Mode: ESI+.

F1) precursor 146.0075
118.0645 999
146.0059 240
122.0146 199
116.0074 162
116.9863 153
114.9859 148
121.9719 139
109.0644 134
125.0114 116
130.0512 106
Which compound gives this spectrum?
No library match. Formula: undetermined. RT 108 s.

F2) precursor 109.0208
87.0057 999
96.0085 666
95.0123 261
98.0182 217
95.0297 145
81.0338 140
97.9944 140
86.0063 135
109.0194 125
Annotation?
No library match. Formula: undetermined. RT 110 s.

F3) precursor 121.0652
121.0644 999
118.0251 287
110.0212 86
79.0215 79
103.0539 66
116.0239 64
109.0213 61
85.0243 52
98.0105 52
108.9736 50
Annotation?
Tentative composition C8H9O+. A better scan would help confirm this. RT 130 s.

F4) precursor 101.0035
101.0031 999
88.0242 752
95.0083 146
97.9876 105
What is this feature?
Tentative composition C2H6NaOS+. May be an in-source fragment. RT 146 s.

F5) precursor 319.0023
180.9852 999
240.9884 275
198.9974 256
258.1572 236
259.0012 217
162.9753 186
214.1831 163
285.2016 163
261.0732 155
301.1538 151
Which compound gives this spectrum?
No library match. Formula: undetermined. RT 161 s.

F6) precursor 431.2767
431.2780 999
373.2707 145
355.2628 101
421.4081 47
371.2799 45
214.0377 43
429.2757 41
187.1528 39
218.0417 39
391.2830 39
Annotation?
Tentative composition C24H40NaO5+. RT 178 s.

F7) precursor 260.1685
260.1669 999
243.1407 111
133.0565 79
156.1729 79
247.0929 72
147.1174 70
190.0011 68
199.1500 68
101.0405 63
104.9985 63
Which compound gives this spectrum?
Tentative composition C13H26NO2S+. A better scan would help confirm this. RT 182 s.

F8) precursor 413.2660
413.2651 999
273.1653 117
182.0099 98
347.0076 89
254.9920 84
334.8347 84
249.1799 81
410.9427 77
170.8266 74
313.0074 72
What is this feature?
Ion formula C24H38NaO4+; adduct and structure open. Another ion of the same compound would help confirm this. RT 209 s.

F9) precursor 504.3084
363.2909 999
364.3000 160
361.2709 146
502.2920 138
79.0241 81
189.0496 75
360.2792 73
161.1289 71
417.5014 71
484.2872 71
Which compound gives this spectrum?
Tentative composition C25H47NO7P+. Likely class: Glycerophospholipids. RT 260 s.

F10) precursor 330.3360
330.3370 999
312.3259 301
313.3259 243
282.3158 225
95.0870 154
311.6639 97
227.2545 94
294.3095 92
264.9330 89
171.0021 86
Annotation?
Tentative composition C20H44NO2+. RT 297 s.

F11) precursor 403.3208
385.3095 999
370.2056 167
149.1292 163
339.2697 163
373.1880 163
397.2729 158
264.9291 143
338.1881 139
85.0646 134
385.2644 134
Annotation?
Tentative composition C26H43O3+. Some main peaks are unassigned, so the spectrum may be mixed. RT 338 s.

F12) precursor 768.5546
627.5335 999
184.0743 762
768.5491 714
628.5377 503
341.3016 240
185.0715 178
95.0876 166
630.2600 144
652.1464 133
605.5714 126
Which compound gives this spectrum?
Ion formula C43H79NO8P+; adduct and structure open. RT 361 s.

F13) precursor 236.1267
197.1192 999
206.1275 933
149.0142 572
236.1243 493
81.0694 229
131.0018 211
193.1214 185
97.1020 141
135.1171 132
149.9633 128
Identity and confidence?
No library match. Formula: undetermined. Mass differences fit HNCO to 193.1214. Small ions: 135.1171 C10H15+, 81.0694 C6H9+. RT 389 s.

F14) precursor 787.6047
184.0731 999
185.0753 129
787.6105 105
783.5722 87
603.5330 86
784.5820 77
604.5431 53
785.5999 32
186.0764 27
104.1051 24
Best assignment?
Ion formula C44H85NO8P+; adduct and structure open. Likely class: Glycerophospholipids. What was isolated is the M+1 isotope of that ion. RT 398 s.

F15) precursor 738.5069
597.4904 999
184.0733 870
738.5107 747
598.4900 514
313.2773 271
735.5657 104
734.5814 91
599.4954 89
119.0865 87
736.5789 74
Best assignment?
Ion formula C41H73NO8P+; adduct and structure open. RT 637 s.

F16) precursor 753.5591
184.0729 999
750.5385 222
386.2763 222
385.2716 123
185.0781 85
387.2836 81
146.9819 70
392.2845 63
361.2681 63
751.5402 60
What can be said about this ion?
Tentative composition C43H79NO7P+. What was isolated is the M+1 isotope of that ion. RT 692 s.

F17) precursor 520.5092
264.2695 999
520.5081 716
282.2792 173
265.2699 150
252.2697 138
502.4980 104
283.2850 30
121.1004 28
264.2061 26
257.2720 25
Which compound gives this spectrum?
Ion formula C34H66NO2+; adduct and structure open. RT 741 s.

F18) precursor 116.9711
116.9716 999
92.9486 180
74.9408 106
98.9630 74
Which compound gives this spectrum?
Tentative composition C2H3ClNaO2+. RT 789 s.

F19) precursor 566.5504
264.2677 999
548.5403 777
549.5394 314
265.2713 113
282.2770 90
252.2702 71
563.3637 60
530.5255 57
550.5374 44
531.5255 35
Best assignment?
Tentative composition C36H72NO3+. This spectrum alone may not be enough to confirm it. RT 800 s.
Peak formulas, by exact mass: 548.5403: C36H70NO2+ (loss of H2O); 264.2677: C18H34N+

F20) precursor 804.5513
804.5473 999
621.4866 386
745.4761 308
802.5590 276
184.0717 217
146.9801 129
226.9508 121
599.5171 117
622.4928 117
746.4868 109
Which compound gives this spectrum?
A weak lead: PC 36:4, C44H80NO8P, [M+Na]+. RT 859 s.

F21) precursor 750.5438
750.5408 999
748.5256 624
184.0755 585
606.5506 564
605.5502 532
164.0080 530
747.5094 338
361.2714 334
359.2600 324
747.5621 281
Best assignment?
Tentative composition C43H77NO7P+. RT 876 s.

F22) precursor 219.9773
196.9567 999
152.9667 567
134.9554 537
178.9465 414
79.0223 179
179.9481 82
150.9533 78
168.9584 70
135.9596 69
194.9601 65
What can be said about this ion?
Reads as inorganic or metal-containing ion. RT 898 s.

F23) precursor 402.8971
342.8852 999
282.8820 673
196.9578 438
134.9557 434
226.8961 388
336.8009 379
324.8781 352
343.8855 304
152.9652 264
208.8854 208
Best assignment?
Reads as inorganic or metal-containing ion. RT 899 s.

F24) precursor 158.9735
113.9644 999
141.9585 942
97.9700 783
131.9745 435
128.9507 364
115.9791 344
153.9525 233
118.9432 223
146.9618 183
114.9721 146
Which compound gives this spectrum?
Reads as inorganic or metal-containing ion. RT 899 s.

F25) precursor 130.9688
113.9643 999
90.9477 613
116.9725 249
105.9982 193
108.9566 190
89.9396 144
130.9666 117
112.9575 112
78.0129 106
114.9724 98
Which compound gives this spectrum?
Reads as inorganic or metal-containing ion. RT 900 s.

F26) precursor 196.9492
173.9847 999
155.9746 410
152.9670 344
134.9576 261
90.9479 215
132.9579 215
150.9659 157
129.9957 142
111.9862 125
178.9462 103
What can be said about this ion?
Reads as inorganic or metal-containing ion. RT 901 s.

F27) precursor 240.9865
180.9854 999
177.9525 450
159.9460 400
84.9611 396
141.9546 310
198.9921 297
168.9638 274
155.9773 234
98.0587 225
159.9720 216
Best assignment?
Reads as inorganic or metal-containing ion. RT 901 s.

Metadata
Sample origin: Mus musculus
Acquired on: maXis
Dataset: CalTech murine model autism study
